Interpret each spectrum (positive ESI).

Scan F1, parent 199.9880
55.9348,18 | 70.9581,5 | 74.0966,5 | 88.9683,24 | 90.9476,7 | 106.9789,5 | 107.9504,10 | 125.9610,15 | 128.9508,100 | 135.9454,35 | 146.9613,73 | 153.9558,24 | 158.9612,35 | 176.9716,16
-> Likely inorganic or metal-containing ion. Estimated probability 0.80. Elutes at 4.2 min.

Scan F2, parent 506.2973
97.1022,15 (C7H13+) | 107.0859,10 (C8H11+) | 121.1011,18 (C9H13+) | 125.0961,35 (C8H13O+) | 139.1120,9 (C9H15O+) | 163.1116,12 (C11H15O+) | 189.1122,32 (C9H17O4+) | 227.1275,72 (C12H19O4+) | 228.1347,9 | 245.1379,100 (C12H21O5+) | 246.1411,14 | 251.1249,11 | 301.1628,23 (C15H25O6+) | 471.2599,22 (C24H39O9+)
-> Tentative composition C24H44NO10+. Estimated probability 0.81. Elutes at 3.9 min.

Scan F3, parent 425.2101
59.0499,19 (C3H7O+) | 81.0702,21 (C6H9+) | 83.0858,21 (C6H11+) | 95.0860,28 (C7H11+) | 99.0451,64 (C5H7O2+) | 101.0598,100 (C5H9O2+) | 107.0864,46 (C8H11+) | 109.1023,35 (C8H13+) | 111.0813,31 (C7H11O+) | 119.0864,20 (C9H11+) | 123.0812,25 (C8H11O+) | 125.0976,43 | 137.0979,39 | 165.0929,35
-> Tentative composition C20H34NaO8+. This ion alone may not settle the call. Estimated probability 0.59. Elutes at 4.0 min.

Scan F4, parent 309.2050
81.0706,55 (C6H9+) | 93.0706,60 (C7H9+) | 95.0855,89 (C7H11+) | 99.0448,56 (C5H7O2+) | 99.0812,58 (C6H11O+) | 107.0866,63 (C8H11+) | 109.0657,55 (C7H9O+) | 123.0817,67 (C8H11O+) | 125.0962,77 (C8H13O+) | 156.0133,60 | 156.0789,51 | 286.9240,49 | 291.1996,100 | 309.2082,71 (precursor)
-> Ion formula C18H29O4+; adduct and structure open. Estimated probability 1.00. Elutes at 3.9 min.

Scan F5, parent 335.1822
67.0549,52 (C5H7+) | 81.0704,47 (C6H9+) | 95.0861,60 (C7H11+) | 99.0447,44 (C5H7O2+) | 105.0712,45 (C8H9+) | 107.0862,60 (C8H11+) | 121.1022,47 (C9H13+) | 123.0817,44 (C8H11O+) | 125.0971,59 (C8H13O+) | 193.0856,100 (C11H13O3+) | 211.0959,51 (C11H15O4+) | 271.1255,49 | 317.1776,45 | 317.2114,46
-> Tentative composition C19H27O5+. This ion alone may not settle the call. Estimated probability 0.55. Elutes at 4.3 min.

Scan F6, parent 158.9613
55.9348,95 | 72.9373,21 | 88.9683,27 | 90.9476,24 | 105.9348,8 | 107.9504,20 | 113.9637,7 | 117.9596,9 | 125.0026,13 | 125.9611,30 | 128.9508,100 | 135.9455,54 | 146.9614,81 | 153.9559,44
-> Likely inorganic or metal-containing ion. Estimated probability 0.80. Elutes at 3.8 min.

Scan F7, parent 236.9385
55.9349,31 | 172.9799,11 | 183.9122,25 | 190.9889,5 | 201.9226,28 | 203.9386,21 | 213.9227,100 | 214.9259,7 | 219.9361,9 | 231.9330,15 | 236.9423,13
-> Likely inorganic or metal-containing ion. Estimated probability 0.80. Elutes at 4.4 min.

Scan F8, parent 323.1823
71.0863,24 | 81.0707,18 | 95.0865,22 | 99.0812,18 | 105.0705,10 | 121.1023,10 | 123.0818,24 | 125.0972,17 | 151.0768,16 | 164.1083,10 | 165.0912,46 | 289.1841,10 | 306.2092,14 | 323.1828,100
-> Small ions: 125.0972 C8H13O+, 123.0818 C8H11O+, 121.1023 C9H13+, 105.0705 C8H9+, 95.0865 C7H11+, 81.0707 C6H9+, 71.0863 C5H11+. Formula: undetermined. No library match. Elutes at 4.3 min.

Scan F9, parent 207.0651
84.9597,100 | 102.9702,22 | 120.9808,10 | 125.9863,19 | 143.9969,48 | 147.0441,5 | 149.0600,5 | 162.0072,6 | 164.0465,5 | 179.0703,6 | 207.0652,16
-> Tentative composition C11H11O4+. Some main peaks are unassigned, so the spectrum may be mixed. Elutes at 4.0 min.

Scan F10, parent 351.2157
81.0708,9 (C6H9+) | 93.0703,6 (C7H9+) | 95.0864,11 (C7H11+) | 99.0448,7 (C5H7O2+) | 99.0809,6 (C6H11O+) | 107.0867,7 (C8H11+) | 109.0658,9 (C7H9O+) | 111.0810,5 (C7H11O+) | 121.1023,7 (C9H13+) | 123.0815,9 (C8H11O+) | 125.0976,9 | 209.1207,11 | 335.1868,6 (C19H27O5+) | 351.2189,100 (precursor)
-> Tentative composition C20H31O5+. Estimated probability 0.90. Elutes at 3.8 min.

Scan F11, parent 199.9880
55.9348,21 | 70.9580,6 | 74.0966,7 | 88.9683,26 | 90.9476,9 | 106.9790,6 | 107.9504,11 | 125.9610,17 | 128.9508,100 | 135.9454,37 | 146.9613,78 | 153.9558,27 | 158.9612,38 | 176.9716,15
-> Likely inorganic or metal-containing ion. Estimated probability 0.80. Elutes at 3.8 min.

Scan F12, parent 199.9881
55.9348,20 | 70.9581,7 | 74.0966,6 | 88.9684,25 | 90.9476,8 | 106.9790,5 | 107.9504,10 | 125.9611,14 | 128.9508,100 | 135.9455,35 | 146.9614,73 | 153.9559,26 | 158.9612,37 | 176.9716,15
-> Likely inorganic or metal-containing ion. Estimated probability 0.80. Elutes at 4.0 min.

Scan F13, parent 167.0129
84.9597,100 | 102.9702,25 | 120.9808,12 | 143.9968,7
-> Likely inorganic or metal-containing ion. Estimated probability 0.80. Elutes at 4.1 min.

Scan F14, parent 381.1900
85.0653,12 (C5H9O+) | 93.0705,11 (C7H9+) | 95.0862,13 (C7H11+) | 97.0655,13 (C6H9O+) | 99.0447,13 (C5H7O2+) | 107.0865,23 (C8H11+) | 111.0816,11 (C7H11O+) | 123.0810,12 (C8H11O+) | 125.0967,16 (C8H13O+) | 149.0981,11 | 163.0749,11 (C10H11O2+) | 245.0734,23 | 365.1075,28 | 381.1927,100 (precursor)
-> Tentative composition C20H29O7+. Estimated probability 0.59. Elutes at 4.2 min.

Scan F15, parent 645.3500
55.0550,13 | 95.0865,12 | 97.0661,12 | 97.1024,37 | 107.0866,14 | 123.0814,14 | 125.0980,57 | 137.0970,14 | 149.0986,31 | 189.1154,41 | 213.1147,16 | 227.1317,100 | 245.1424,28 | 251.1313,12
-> Tentative composition C32H53O13+. This ion alone may not settle the call. Some main peaks are unassigned, so the spectrum may be mixed. Elutes at 4.4 min.

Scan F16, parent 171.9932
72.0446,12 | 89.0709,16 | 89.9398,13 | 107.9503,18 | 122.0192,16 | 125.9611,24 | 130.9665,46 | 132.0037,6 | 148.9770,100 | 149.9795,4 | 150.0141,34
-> Likely inorganic or metal-containing ion. Estimated probability 0.80. Elutes at 4.3 min.

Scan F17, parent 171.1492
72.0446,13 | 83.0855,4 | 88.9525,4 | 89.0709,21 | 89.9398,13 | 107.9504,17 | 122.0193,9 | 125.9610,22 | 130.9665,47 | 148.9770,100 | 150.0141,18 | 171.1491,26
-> Tentative composition C9H19N2O+. Some main peaks are unassigned, so the spectrum may be mixed. Elutes at 4.4 min.

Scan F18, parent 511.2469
59.0500,35 (C3H7O+) | 81.0705,37 (C6H9+) | 93.0705,38 (C7H9+) | 95.0862,38 (C7H11+) | 99.0451,90 (C5H7O2+) | 104.1077,36 | 107.0867,79 (C8H11+) | 109.0656,34 (C7H9O+) | 123.0812,56 (C8H11O+) | 125.0976,100 | 135.0821,38 | 149.0974,66 (C10H13O+) | 151.0766,34 (C9H11O2+) | 249.1485,35 (C15H21O3+)
-> C24H40NaO10+; most likely C24H40O10 as [M+Na]+. No structure assigned. This ion alone may not settle the call. Estimated probability 0.78. Elutes at 4.1 min.

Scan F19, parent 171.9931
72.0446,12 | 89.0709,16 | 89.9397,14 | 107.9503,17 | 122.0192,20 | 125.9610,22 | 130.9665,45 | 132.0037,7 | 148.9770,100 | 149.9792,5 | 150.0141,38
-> Likely inorganic or metal-containing ion. Estimated probability 0.80. Elutes at 3.8 min.

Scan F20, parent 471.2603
83.0857,11 (C6H11+) | 93.0706,11 (C7H9+) | 97.1012,21 (C7H13+) | 107.0857,18 (C8H11+) | 121.1012,11 (C9H13+) | 125.0961,37 (C8H13O+) | 135.1172,17 (C10H15+) | 163.1116,36 (C11H15O+) | 189.1121,27 (C9H17O4+) | 227.1275,100 (C12H19O4+) | 228.1310,16 | 245.1376,54 (C12H21O5+) | 283.1530,15 (C15H23O5+) | 453.2484,17 (C24H37O8+)
-> C24H39O9+; most likely C24H38O9 as [M+H]+. No structure assigned. Estimated probability 0.83. Elutes at 4.3 min.

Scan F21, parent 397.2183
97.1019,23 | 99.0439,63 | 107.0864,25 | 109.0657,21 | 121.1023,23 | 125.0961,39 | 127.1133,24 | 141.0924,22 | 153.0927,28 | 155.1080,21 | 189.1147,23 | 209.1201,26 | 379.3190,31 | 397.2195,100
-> Small ions: 155.1080 C9H15O2+, 121.1023 C9H13+, 109.0657 C7H9O+, 107.0864 C8H11+, 97.1019 C7H13+. Formula: undetermined. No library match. Elutes at 4.0 min.

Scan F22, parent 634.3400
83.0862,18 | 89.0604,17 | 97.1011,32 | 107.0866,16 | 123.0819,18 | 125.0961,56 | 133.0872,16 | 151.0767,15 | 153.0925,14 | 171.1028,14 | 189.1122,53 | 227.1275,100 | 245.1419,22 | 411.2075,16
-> Small ions: 107.0866 C8H11+, 97.1011 C7H13+, 89.0604 C4H9O2+, 83.0862 C6H11+. Often a marker: 89.0604 (polyethylene glycol unit); isomers are possible. Formula: undetermined. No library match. Elutes at 4.2 min.

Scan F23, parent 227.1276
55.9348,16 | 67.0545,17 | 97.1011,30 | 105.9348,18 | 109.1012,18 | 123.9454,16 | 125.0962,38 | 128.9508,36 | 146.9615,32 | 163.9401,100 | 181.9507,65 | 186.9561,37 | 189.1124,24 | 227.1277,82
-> Likely inorganic or metal-containing ion. Possibly formed in the source. Estimated probability 0.80. Elutes at 3.9 min.

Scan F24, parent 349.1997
81.0705,9 (C6H9+) | 93.0703,6 (C7H9+) | 95.0861,6 (C7H11+) | 107.0864,8 (C8H11+) | 121.1021,6 (C9H13+) | 123.0813,8 (C8H11O+) | 125.0971,9 (C8H13O+) | 133.1019,7 (C10H13+) | 145.1024,6 (C11H13+) | 209.0813,7 (C11H13O4+) | 227.0620,7 | 245.0711,15 | 333.2079,6 | 349.1986,100 (precursor)
-> C20H29O5+; most likely C20H28O5 as [M+H]+. No structure assigned. Estimated probability 0.78. Elutes at 4.4 min.

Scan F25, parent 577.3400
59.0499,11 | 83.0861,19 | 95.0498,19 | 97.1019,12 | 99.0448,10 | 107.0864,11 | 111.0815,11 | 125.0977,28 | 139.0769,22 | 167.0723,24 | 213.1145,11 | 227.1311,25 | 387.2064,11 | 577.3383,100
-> Small ions: 111.0815 C7H11O+, 107.0864 C8H11+, 97.1019 C7H13+, 83.0861 C6H11+, 59.0499 C3H7O+. Formula: undetermined. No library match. Elutes at 3.9 min.

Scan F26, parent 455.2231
83.0857,2 (C6H11+) | 97.1011,5 (C7H13+) | 107.0855,2 (C8H11+) | 125.0962,9 (C8H13O+) | 153.0911,2 (C9H13O2+) | 165.0930,1 | 171.1016,2 (C9H15O3+) | 189.1121,8 (C9H17O4+) | 211.0940,27 (C9H16NaO4+) | 212.0974,3 | 245.1379,7 | 267.1198,19 (C12H20NaO5+) | 268.1232,3 | 455.2249,100 (precursor)
-> Tentative composition C21H36NaO9+. Elutes at 3.8 min.

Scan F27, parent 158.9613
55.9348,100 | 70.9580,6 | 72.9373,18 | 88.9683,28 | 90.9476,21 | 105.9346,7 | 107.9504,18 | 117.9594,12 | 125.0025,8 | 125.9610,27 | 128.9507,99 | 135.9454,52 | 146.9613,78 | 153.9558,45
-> Likely inorganic or metal-containing ion. Estimated probability 0.80. Elutes at 4.5 min.

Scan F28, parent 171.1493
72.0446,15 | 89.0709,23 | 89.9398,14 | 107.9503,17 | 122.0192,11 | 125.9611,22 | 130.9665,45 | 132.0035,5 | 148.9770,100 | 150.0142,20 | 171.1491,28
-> Tentative composition C9H19N2O+. Some main peaks are unassigned, so the spectrum may be mixed. Elutes at 4.0 min.

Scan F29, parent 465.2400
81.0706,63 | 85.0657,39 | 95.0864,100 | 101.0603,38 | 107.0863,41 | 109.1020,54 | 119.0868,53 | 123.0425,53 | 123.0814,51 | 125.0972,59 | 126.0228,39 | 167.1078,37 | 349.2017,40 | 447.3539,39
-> Small ions: 125.0972 C8H13O+, 123.0814 C8H11O+, 109.1020 C8H13+, 107.0863 C8H11+, 95.0864 C7H11+, 85.0657 C5H9O+, 81.0706 C6H9+. Formula: undetermined. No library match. Elutes at 4.4 min.

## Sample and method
Organism or sample type: Homo sapiens
Acquired on: Q Exactive
Preparation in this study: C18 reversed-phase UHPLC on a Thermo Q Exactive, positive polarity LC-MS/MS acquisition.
Material: feces
Method: C18 RP-UHPLC, positive mode, Q Exactive
Data set: ONR HumanStudy
